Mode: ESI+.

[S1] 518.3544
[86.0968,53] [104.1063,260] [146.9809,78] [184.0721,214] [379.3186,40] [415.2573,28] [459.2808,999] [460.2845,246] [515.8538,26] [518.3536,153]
Probably LPC O-17:0, C25H54NO6P, as [M+Na]+. (p = 0.71). It comes off at 7.5 min.
Annotated peaks: 86.0968: C5H12N+; 104.1063: C5H14NO+; 146.9809: C2H5NaO4P+; 459.2808: C22H45NaO6P+; 518.3536: C25H54NNaO6P+ (precursor)

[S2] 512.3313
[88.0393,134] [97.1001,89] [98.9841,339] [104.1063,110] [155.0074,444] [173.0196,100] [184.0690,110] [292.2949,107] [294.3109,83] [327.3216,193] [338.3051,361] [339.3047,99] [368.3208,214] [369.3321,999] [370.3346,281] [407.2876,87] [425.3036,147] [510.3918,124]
By mass alone: 104.1063 C5H14NO+, 97.1001 C7H13+, 88.0393 C3H6NO2+. It comes off at 7.6 min.

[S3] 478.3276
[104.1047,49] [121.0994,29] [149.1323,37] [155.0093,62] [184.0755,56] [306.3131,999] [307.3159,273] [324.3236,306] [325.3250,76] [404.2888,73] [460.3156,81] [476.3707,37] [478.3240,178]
Probably LPE O-19:2, C24H48NO6P, as [M+H]+. (p = 0.89). It comes off at 7.6 min.
Annotated peaks: 104.1047: C5H14NO+; 155.0093: C3H8O5P+; 184.0755: C12H10NO+; 306.3131: C21H40N+; 324.3236: C21H42NO+; 404.2888: C21H43NO4P+; 460.3156: C24H47NO5P+; 478.3240: C24H49NO6P+ (precursor)

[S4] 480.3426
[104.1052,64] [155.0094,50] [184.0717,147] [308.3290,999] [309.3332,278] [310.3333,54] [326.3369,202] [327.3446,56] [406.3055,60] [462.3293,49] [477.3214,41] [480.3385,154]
C24H51NO6P+; most likely C24H50NO6P as [M+H]+. No structure assigned. Likely class: Glycerophospholipids. (p = 0.96). It comes off at 8.0 min.
Annotated peaks: 104.1052: C5H14NO+; 155.0094: C3H8O5P+; 184.0717: C5H15NO4P+; 308.3290: C21H42N+; 326.3369: C21H44NO+; 406.3055: C21H45NO4P+; 462.3293: C24H49NO5P+; 480.3385: C24H51NO6P+ (precursor)
Possible structures (probability): 5% CCCCCCCCCCCCCCC=CC(C[N+](C)(C)C)OP(=O)(O)OCC(O)CO as [M+H]+; 5% CCCCCCCCC=CCCCCCCCCCNCCOP(=O)(O)OCC(O)CO as [M+H]+ (in silico); 90% something else

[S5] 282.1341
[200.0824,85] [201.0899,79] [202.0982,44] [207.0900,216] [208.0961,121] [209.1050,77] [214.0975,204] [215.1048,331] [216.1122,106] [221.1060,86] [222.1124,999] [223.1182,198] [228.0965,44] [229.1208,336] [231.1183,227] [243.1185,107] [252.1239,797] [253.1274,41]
Losses from the precursor: CH2O to 252.1239, C2H4O2 to 222.1124. It comes off at 8.4 min.

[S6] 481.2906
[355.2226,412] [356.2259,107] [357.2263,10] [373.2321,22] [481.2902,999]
C28H42NaO5+; most likely C28H42O5 as [M+Na]+. No structure assigned. (p = 0.79). It comes off at 8.5 min.
Possible structures for C28H42O5 [M+Na]+ (probability): 30% Chaxine B, CC(C)C(C)C=CC(C)C1CCC2C(=CC(=O)OC3(C)CCC(O)CC3=O)C(=O)CCC21C; 3% CC(C)C(C)C=CC(C)C1CCC2C(=CC(=O)OC3CCC(C)(O)C(=O)C3)C(=O)CCC21C; 67% something else

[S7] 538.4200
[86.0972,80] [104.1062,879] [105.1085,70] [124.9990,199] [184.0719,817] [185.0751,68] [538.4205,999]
A weak lead: LPC O-20:0, C28H60NO6P, [M+H]+. (p = 0.68). It comes off at 8.5 min.
Annotated peaks: 104.1062: C5H14NO+; 124.9990: C2H6O4P+; 184.0719: C5H15NO4P+; 538.4205: C28H61NO6P+ (precursor)

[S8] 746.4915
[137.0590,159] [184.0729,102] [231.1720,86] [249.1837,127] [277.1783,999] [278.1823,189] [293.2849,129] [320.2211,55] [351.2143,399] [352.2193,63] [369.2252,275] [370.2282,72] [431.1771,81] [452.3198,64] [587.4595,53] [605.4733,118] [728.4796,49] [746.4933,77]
The ion is C39H73NO10P+. This scan alone may not settle the call. (p = 0.90). It comes off at 8.7 min.
Annotated peaks: 137.0590: C8H9O2+; 231.1720: C16H23O+; 249.1837: C16H25O2+; 277.1783: C17H25O3+; 320.2211: C19H30NO3+; 351.2143: C20H31O5+; 369.2252: C20H33O6+; 431.1771: C20H32O8P+; 587.4595: C37H63O5+; 605.4733: C37H65O6+; 728.4796: C39H71NO9P+; 746.4933: C39H73NO10P+ (precursor)

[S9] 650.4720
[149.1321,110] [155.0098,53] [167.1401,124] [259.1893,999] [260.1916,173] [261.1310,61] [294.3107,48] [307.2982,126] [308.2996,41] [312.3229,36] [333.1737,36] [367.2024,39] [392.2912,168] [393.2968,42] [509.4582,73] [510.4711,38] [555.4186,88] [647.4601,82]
A weak lead: PE O-29:1;O, C34H68NO8P, [M+H]+. (p = 0.56). It comes off at 8.9 min.
Annotated peaks: 149.1321: C11H17+; 167.1401: C11H19O+; 259.1893: C14H27O4+; 294.3107: C20H40N+; 307.2982: C21H39O+; 392.2912: C20H43NO4P+

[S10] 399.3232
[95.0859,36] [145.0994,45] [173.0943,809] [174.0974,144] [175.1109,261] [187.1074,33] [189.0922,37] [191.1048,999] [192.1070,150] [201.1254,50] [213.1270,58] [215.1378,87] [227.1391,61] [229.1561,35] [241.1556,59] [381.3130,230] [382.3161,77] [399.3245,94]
C27H43O2+; most likely C27H42O2 as [M+H]+. No structure assigned. (p = 0.89). It comes off at 9.0 min.
Annotated peaks: 145.0994: C11H13+; 173.0943: C12H13O+; 175.1109: C12H15O+; 191.1048: C12H15O2+; 201.1254: C14H17O+; 213.1270: C15H17O+; 227.1391: C16H19O+; 241.1556: C17H21O+; 381.3130: C27H41O+; 399.3245: C27H43O2+ (precursor)
Possible structures for C27H42O2 [M+H]+ (probability): 44% CC(C)CCCC(C)C1CCC2C3=C(CCC21C)C1(C)CCC(O)CC1=CC3=O; 6% CC1=C(C=CC2=CCCC3(C)C2CCC3C(C)CCCC(C)C)CC(O)CC1=O; 50% something else

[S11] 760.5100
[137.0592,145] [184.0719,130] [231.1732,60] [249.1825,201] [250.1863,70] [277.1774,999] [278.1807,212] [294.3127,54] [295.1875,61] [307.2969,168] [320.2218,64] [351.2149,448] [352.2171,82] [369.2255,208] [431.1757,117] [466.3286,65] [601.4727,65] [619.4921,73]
Tentative composition C40H75NO10P+. (p = 0.62). It comes off at 9.1 min.
Annotated peaks: 137.0592: C8H9O2+; 184.0719: C5H15NO4P+; 231.1732: C16H23O+; 249.1825: C16H25O2+; 277.1774: C17H25O3+; 294.3127: C20H40N+; 295.1875: C17H27O4+; 307.2969: C21H39O+; 320.2218: C19H30NO3+; 351.2149: C20H31O5+; 369.2255: C20H33O6+; 466.3286: C23H49NO6P+; 619.4921: C38H67O6+

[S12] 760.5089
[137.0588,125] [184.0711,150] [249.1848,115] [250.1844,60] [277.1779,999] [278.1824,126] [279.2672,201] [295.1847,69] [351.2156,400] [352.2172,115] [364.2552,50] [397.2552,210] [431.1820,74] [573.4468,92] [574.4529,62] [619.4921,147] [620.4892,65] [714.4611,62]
Tentative composition C40H75NO10P+. (p = 0.62). It comes off at 9.4 min.
Annotated peaks: 137.0588: C8H9O2+; 184.0711: C5H15NO4P+; 249.1848: C16H25O2+; 277.1779: C17H25O3+; 279.2672: C19H35O+; 351.2156: C20H31O5+; 364.2552: C18H39NO4P+; 397.2552: C22H37O6+; 431.1820: C20H32O8P+; 573.4468: C36H61O5+; 619.4921: C38H67O6+; 714.4611: C38H69NO9P+

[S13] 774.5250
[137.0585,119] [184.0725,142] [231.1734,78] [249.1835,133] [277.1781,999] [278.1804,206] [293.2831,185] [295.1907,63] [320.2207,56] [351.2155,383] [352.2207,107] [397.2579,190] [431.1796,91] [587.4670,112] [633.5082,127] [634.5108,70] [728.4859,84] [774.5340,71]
Tentative composition C41H77NO10P+. This scan alone may not settle the call. (p = 0.70). It comes off at 9.6 min.
Annotated peaks: 137.0585: C8H9O2+; 231.1734: C16H23O+; 249.1835: C16H25O2+; 277.1781: C17H25O3+; 293.2831: C20H37O+; 320.2207: C19H30NO3+; 351.2155: C20H31O5+; 431.1796: C20H32O8P+; 587.4670: C37H63O5+; 633.5082: C39H69O6+; 634.5108: C35H73NO6P+; 728.4859: C39H71NO9P+

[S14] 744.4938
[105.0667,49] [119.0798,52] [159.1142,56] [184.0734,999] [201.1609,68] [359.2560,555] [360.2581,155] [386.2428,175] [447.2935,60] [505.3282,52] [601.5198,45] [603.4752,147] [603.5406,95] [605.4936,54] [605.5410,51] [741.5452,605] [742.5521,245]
Tentative composition C43H71NO7P+. (p = 0.52). It comes off at 9.9 min.
Annotated peaks: 159.1142: C12H15+; 201.1609: C15H21+; 359.2560: C23H35O3+; 603.4752: C41H63O3+

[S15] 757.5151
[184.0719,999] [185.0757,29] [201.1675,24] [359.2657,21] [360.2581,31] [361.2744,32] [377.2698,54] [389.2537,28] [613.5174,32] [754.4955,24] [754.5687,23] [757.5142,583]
Tentative composition C41H75NO9P+. What was isolated is the M+1 isotope of that ion. (p = 0.68). It comes off at 9.9 min.

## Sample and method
Source given for the study: food metagenome
Acquired on: maXis
Material: food
Extract: ethanol-water
Method: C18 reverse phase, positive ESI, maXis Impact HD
Study: GFOP - Food - Plate1-26;28
Keywords: Food, Global FoodOmics, GFOP, Beverage
Repository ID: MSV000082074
